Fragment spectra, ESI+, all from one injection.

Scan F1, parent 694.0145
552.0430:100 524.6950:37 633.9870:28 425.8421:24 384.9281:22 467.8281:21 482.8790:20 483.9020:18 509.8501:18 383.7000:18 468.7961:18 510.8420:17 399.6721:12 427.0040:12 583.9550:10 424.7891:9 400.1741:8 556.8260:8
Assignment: Reads as inorganic or metal-containing ion. Confidence 0.65. RT 27.5 min.

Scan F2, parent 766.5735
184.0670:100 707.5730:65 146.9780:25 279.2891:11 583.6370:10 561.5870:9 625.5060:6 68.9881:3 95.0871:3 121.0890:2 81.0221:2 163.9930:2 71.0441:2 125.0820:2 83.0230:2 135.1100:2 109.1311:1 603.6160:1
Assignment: Composition C44H81NO7P+; not identified further. Much of the strong signal is not assigned to this ion. RT 27.5 min.

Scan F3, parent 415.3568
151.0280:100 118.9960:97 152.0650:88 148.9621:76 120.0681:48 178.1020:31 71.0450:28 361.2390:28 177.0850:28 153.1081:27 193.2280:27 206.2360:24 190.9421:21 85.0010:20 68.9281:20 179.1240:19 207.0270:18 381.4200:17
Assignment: Composition C28H47O2+; not identified further. A better scan would help confirm this. Much of the strong signal is not assigned to this ion. RT 27.5 min.

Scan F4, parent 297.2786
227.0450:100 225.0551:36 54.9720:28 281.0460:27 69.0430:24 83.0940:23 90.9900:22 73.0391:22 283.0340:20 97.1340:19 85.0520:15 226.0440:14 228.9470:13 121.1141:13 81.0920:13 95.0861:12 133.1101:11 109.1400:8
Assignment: Tentative composition C19H37O2+. Much of the strong signal is not assigned to this ion. RT 27.5 min.

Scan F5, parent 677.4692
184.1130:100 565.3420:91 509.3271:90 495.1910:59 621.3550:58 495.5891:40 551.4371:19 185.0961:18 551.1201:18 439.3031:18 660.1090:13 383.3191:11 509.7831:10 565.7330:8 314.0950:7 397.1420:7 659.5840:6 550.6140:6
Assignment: Tentative composition C43H66O4P+. A better scan would help confirm this. Much of the strong signal is not assigned to this ion. RT 27.5 min.

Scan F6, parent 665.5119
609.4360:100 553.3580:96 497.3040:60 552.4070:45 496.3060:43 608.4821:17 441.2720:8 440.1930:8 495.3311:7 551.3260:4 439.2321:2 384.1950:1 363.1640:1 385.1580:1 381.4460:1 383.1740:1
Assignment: Composition C41H70NaO5+; not identified further. Another ion of the same compound would help confirm this. Much of the strong signal is not assigned to this ion. RT 27.5 min.

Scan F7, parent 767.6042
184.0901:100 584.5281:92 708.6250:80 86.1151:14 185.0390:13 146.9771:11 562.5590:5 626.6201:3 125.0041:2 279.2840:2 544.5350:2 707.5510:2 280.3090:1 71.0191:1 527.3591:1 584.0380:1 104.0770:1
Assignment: Tentative composition C42H85N2NaO6P+. RT 27.5 min.

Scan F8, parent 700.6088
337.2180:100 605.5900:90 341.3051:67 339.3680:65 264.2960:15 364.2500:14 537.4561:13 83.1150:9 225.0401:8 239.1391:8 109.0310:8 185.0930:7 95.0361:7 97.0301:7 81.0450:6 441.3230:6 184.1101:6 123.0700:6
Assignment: Tentative composition C41H82NO7+. A better scan would help confirm this. RT 27.5 min.

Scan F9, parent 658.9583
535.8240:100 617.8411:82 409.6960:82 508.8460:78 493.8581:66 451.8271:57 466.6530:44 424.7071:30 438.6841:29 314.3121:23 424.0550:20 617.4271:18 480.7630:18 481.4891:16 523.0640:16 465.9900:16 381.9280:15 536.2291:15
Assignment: Reads as inorganic or metal-containing ion. Confidence 0.65. RT 27.5 min.

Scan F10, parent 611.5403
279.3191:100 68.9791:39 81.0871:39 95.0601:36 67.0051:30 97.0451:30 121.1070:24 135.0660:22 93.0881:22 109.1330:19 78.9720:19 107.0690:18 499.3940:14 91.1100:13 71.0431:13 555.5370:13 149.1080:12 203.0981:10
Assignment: Unassigned. RT 27.6 min.

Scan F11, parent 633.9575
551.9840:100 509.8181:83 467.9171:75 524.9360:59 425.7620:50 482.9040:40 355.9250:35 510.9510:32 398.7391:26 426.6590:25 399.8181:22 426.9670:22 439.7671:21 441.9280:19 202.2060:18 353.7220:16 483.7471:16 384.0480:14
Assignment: Reads as inorganic or metal-containing ion. Confidence 0.65. RT 27.6 min.

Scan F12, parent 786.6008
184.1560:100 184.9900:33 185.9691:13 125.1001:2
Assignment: Tentative composition C44H85NO8P+. Much of the strong signal is not assigned to this ion. RT 27.6 min.

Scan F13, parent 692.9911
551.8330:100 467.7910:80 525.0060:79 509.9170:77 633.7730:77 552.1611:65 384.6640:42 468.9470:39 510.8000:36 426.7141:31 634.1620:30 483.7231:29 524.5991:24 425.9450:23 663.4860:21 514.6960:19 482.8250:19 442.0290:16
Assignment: Reads as inorganic or metal-containing ion. Confidence 0.65. RT 27.6 min.

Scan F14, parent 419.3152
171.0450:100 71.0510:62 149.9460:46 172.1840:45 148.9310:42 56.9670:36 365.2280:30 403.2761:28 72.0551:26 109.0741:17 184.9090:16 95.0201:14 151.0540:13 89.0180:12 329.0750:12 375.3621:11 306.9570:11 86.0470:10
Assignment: Tentative composition C26H43O4+. Much of the strong signal is not assigned to this ion. RT 27.6 min.

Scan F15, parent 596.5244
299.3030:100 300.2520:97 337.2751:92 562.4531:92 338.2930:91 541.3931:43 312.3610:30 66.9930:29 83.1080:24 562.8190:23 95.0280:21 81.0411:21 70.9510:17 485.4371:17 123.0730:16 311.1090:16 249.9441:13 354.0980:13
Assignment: Tentative composition C36H70NO5+. Much of the strong signal is not assigned to this ion. RT 27.6 min.

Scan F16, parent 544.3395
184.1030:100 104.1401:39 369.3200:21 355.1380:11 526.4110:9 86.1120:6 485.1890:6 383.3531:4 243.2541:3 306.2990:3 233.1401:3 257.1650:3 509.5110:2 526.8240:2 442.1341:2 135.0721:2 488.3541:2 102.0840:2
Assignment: Tentative composition C26H52NNaO7P+. Another ion of the same compound would help confirm this. Much of the strong signal is not assigned to this ion. RT 27.6 min.

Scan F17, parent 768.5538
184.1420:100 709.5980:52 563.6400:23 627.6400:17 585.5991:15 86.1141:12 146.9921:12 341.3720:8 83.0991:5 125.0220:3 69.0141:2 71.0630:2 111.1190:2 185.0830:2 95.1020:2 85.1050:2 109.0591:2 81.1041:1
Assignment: Tentative composition C43H79NO8P+. Much of the strong signal is not assigned to this ion. RT 27.6 min.

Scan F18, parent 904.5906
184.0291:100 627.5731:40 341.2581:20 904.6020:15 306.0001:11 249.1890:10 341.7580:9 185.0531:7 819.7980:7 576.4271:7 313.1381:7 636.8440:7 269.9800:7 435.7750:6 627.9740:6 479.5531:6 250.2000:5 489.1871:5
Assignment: Tentative composition C47H87NO13P+. RT 27.6 min.

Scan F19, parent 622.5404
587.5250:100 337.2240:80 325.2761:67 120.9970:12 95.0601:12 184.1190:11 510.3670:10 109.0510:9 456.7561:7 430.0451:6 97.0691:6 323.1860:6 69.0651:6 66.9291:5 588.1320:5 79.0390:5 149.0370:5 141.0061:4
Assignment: A weak lead: Cer 38:3;O4, C38H71NO5, [M+H]+. Confidence 0.57. RT 27.6 min.

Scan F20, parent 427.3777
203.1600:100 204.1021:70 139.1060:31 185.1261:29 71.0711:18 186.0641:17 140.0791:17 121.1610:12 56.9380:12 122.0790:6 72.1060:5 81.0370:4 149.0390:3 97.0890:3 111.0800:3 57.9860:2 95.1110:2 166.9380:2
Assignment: Composition C26H51O4+; not identified further. A better scan would help confirm this. Much of the strong signal is not assigned to this ion. RT 27.6 min.

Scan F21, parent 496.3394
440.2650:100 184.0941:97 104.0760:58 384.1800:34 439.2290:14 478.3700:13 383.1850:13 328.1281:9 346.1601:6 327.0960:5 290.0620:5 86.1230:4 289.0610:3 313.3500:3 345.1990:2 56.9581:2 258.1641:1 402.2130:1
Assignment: Tentative composition C24H51NO7P+. A better scan would help confirm this. RT 27.6 min.

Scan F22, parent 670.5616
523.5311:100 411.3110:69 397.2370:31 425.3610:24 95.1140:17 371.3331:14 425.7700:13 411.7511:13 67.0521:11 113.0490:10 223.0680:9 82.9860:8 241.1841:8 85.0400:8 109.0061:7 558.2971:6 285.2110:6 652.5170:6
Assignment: Tentative composition C39H76NO7+. RT 27.6 min.

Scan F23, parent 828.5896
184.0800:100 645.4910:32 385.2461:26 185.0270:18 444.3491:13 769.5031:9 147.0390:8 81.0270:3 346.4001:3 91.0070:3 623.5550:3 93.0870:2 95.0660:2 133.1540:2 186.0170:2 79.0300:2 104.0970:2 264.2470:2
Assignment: Tentative composition C49H83NO7P+. A better scan would help confirm this. RT 27.6 min.

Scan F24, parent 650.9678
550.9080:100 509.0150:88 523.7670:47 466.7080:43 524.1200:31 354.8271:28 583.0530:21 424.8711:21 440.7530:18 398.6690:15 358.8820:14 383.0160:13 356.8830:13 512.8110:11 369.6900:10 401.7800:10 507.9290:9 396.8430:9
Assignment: Reads as inorganic or metal-containing ion. Confidence 0.65. RT 27.6 min.

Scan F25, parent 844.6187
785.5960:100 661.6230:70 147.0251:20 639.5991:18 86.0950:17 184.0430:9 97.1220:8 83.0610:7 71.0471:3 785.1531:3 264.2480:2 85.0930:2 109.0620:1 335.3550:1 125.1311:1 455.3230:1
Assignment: Tentative composition C48H88NNaO7P+. A better scan would help confirm this. RT 27.6 min.

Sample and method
Source: Homo sapiens
Acquired on: Orbitrap Eclipse
Method: MS/MS in quadrupole linear ion trap
Material: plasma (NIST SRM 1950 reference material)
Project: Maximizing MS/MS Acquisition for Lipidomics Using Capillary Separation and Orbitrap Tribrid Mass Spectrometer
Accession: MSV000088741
